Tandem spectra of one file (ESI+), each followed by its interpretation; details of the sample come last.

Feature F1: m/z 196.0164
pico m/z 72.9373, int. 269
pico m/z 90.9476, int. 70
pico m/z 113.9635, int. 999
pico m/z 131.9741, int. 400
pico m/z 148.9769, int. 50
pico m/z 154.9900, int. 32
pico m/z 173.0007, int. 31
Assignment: Reads as inorganic or metal-containing ion. Elutes at 10.4 min.

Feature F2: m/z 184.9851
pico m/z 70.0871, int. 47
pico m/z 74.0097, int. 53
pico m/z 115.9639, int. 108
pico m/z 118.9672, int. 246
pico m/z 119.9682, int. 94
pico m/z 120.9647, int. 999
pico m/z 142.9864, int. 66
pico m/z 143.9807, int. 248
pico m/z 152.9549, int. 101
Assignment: Reads as inorganic or metal-containing ion. Elutes at 10.4 min.

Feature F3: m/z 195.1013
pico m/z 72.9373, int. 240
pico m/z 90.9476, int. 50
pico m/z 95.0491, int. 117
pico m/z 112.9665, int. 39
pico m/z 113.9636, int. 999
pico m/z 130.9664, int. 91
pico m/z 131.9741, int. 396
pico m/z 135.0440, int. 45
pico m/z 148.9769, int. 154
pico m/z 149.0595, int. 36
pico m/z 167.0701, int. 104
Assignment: Tentative composition C11H15O3+. Much of the strong signal is not assigned to this ion. Elutes at 10.4 min.

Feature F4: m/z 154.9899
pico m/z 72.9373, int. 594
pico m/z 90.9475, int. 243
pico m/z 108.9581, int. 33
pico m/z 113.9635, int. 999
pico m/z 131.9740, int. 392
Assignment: Reads as inorganic or metal-containing ion. Elutes at 10.4 min.

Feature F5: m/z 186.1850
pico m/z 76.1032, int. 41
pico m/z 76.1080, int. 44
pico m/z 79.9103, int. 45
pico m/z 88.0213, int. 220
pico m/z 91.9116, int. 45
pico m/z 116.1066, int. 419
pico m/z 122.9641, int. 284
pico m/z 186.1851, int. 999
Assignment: C11H24NO+; most likely C11H23NO as [M+H]+. No structure assigned. Elutes at 10.5 min.

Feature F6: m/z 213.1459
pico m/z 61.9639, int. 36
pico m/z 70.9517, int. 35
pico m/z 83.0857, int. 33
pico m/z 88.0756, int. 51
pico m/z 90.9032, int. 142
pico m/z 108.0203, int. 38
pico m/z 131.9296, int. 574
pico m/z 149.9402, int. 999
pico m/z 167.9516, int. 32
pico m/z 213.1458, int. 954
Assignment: Reads as inorganic or metal-containing ion. Elutes at 10.3 min.

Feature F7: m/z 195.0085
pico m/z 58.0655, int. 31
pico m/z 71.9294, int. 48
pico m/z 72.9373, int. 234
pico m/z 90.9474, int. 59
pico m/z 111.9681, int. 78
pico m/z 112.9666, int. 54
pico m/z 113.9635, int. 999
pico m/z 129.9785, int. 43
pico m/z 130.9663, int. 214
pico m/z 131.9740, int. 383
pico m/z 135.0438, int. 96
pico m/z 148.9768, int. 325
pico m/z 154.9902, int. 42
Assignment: Reads as inorganic or metal-containing ion. Elutes at 10.5 min.

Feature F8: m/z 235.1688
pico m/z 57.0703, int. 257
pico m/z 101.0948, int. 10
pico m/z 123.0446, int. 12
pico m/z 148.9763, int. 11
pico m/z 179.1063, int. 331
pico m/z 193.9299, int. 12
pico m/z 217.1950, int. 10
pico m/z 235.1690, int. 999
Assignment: Tentatively 3,5-Ditert-butyl-4-hydroxybenzaldehyde, CC(C)(C)c1cc(C=O)cc(C(C)(C)C)c1O or a related isomer (C15H22O2, [M+H]+). Elutes at 10.5 min.
Peak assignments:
  57.0703 = C4H9+ (C11H14O2 lost)
  179.1063 = C11H15O2+ (C4H8 lost)
  235.1690 = C15H23O2+ precursor
Candidates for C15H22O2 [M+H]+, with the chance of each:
  3,5-Ditert-butyl-4-hydroxybenzaldehyde, CC(C)(C)c1cc(C=O)cc(C(C)(C)C)c1O: 46%
  3,5-Di-tert-butylsalicylaldehyde, CC(C)(C)c1cc(C=O)c(O)c(C(C)(C)C)c1: 6%
  something else: 48%

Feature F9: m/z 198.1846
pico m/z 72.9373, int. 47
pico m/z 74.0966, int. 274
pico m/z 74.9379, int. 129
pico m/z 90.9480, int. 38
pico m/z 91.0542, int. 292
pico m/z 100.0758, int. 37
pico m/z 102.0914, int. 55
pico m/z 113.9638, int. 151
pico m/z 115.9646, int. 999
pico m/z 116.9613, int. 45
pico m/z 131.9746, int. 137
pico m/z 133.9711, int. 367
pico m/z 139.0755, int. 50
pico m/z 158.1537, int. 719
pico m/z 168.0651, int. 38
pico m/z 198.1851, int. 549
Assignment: Tentative composition C12H24NO+. This spectrum alone may not be enough to confirm it. Elutes at 10.3 min.

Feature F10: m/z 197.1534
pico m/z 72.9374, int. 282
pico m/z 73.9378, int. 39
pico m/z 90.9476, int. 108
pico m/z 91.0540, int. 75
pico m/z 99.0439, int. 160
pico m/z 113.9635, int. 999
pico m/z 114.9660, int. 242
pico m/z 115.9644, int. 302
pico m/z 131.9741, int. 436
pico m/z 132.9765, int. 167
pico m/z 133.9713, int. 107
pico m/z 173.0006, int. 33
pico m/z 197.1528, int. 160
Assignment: Reads as inorganic or metal-containing ion. Elutes at 10.4 min.

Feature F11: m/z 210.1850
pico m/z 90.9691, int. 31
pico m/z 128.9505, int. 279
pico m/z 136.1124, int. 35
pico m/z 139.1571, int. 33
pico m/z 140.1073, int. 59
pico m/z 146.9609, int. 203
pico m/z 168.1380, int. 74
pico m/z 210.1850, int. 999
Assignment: Reads as inorganic or metal-containing ion. This scan alone may not settle the call. Elutes at 10.3 min.

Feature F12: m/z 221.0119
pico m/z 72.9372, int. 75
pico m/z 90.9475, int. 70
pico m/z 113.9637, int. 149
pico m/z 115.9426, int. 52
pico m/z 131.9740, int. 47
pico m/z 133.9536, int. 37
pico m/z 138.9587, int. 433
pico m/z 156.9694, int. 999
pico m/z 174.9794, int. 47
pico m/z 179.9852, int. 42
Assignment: Reads as inorganic or metal-containing ion. Elutes at 10.3 min.

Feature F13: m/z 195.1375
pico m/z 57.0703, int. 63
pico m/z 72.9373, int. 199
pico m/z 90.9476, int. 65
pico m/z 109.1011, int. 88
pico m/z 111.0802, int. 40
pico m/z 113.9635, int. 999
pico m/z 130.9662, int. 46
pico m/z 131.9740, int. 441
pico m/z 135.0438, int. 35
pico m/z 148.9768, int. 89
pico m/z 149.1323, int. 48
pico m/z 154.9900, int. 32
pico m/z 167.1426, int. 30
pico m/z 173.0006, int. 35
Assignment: C12H19O2+; most likely C12H18O2 as [M+H]+. No structure assigned. Much of the strong signal is not assigned to this ion. Elutes at 10.3 min.

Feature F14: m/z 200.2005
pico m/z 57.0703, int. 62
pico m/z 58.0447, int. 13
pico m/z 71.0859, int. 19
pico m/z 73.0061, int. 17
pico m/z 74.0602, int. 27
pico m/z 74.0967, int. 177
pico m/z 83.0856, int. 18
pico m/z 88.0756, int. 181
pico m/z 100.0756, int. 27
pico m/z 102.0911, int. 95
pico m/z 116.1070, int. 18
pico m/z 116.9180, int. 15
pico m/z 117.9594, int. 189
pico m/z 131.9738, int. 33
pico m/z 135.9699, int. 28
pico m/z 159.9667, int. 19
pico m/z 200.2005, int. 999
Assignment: C12H26NO+; most likely C12H25NO as [M+H]+. No structure assigned. Elutes at 10.5 min.
Peak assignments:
  57.0703 = C4H9+ (C8H17NO lost)
  71.0859 = C5H11+ (C7H15NO lost)
  74.0602 = C3H8NO+ (C9H18 lost)
  74.0967 = C4H12N+ (C8H14O lost)
  83.0856 = C6H11+ (C6H15NO lost)
  88.0756 = C4H10NO+ (C8H16 lost)
  100.0756 = C5H10NO+ (C7H16 lost)
  102.0911 = C5H12NO+ (C7H14 lost)
  116.1070 = C6H14NO+ (C6H12 lost)
  200.2005 = C12H26NO+ precursor
Candidates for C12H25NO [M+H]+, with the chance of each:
  N,N-diethyloctanamide, CCCCCCCC(=O)N(CC)CC: 9%
  Dodecanamide, CCCCCCCCCCCC(N)=O: 7%
  something else: 84%

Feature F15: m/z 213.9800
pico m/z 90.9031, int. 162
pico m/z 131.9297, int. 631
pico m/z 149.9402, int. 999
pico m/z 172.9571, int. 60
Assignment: Reads as inorganic or metal-containing ion. Elutes at 10.5 min.

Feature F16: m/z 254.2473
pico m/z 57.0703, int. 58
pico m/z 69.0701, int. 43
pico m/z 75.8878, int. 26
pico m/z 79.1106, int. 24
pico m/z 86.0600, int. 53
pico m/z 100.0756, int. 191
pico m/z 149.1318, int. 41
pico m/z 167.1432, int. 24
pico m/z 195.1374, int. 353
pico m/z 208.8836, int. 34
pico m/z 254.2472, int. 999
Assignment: C16H32NO+; most likely C16H31NO as [M+H]+. No structure assigned. Elutes at 10.3 min.

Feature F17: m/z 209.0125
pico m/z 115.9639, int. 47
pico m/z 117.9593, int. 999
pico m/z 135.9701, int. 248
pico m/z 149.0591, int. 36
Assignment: Reads as inorganic or metal-containing ion. Elutes at 10.4 min.

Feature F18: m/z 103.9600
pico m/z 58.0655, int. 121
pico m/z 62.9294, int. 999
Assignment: Reads as inorganic or metal-containing ion. Elutes at 10.3 min.

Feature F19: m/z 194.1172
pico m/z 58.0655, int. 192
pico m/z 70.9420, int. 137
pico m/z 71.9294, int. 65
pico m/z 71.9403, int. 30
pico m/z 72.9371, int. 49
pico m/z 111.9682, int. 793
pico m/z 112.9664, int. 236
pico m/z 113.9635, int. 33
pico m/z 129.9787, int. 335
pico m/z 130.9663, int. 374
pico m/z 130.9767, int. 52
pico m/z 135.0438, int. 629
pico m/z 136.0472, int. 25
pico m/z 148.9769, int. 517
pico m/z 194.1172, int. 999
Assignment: C11H16NO2+; most likely C11H16NO2 as [M]+. No structure assigned. Much of the strong signal is not assigned to this ion. Elutes at 10.4 min.

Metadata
MS platform: Q Exactive
Method: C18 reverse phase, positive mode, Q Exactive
Run type: blank
Data set: ONR Primary - Stool
